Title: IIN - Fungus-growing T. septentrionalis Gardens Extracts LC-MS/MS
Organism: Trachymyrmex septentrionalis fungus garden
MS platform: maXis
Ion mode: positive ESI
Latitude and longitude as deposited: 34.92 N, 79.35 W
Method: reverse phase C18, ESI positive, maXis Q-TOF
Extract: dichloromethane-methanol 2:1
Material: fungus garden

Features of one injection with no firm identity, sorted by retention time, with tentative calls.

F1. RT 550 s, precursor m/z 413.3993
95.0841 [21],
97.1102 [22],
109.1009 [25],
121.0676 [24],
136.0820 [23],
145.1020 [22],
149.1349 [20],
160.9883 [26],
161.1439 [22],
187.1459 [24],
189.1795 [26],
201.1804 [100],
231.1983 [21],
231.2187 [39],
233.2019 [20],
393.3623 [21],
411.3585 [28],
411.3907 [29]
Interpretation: Fragments with one fitting formula: 145.1020 C11H13+, 109.1009 C8H13+. No formula scored well. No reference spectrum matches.

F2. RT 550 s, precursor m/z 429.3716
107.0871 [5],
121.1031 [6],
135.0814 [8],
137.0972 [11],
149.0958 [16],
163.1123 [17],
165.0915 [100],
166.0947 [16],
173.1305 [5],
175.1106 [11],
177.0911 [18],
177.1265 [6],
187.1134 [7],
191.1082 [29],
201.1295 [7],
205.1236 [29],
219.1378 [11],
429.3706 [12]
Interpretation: Ion C29H49O2+, likely [M+H]+ of C29H48O2; structure open. Class: Prenol lipids.
Ranked candidates for C29H48O2 [M+H]+: C=C(C)CCCC(C)CCCC(C)CCCC1(C)CCc2c(C)c(O)c(C)c(C)c2O1, p=0.30 | C=C(C)C(CCC(C)CCCC(C)C)CCC1(C)CCc2c(C)c(O)c(C)c(C)c2O1, p=0.03 | none of these, p=0.67

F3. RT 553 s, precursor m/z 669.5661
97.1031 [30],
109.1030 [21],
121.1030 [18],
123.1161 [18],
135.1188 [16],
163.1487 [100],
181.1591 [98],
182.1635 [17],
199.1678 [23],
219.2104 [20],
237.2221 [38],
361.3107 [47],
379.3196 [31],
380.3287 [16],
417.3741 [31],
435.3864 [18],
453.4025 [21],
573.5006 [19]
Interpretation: Fragments with one fitting formula: 163.1487 C12H19+. No formula scored well. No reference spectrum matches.

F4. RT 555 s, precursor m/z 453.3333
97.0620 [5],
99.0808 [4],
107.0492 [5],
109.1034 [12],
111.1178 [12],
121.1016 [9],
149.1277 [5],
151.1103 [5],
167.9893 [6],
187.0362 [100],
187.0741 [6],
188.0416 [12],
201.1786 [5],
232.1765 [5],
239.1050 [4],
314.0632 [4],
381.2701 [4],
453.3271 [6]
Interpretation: Ion formula probably C28H46NaO3+. Another ion of the same compound would help confirm this.

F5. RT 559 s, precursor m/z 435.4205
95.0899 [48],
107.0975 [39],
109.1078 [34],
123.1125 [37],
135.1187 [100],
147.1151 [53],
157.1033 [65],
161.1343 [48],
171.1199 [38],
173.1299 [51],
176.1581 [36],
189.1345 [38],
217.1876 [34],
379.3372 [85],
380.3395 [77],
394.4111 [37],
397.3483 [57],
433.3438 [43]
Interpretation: No formula scored well. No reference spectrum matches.

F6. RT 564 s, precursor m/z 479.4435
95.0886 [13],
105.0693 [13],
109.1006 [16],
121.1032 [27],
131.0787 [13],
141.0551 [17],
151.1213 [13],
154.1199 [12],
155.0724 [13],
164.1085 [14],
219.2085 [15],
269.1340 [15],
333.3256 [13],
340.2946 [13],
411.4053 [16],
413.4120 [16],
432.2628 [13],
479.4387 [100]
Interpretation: Ion formula probably C29H60NaO3+. Another ion of the same compound would help confirm this.

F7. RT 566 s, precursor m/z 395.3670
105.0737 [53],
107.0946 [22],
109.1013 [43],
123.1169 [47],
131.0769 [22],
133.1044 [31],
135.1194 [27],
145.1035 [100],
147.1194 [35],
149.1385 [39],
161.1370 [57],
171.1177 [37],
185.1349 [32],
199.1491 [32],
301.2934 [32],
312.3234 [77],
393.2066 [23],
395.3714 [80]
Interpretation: Fragments with one fitting formula: 171.1177 C13H15+, 149.1385 C5H17N4O+, 123.1169 C9H15+, 109.1013 C8H13+. No formula scored well. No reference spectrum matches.

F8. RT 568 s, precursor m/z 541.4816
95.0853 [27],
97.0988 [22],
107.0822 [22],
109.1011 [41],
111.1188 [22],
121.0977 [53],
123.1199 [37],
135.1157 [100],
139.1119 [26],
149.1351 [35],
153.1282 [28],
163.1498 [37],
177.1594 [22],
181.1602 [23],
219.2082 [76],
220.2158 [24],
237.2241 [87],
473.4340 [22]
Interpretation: Fragments: 153.1282 C10H17O+, 135.1157 C10H15+, 109.1011 C8H13+, 95.0853 C7H11+. Ion formula probably C33H65O5+. Much of the strong signal is not assigned to this ion.
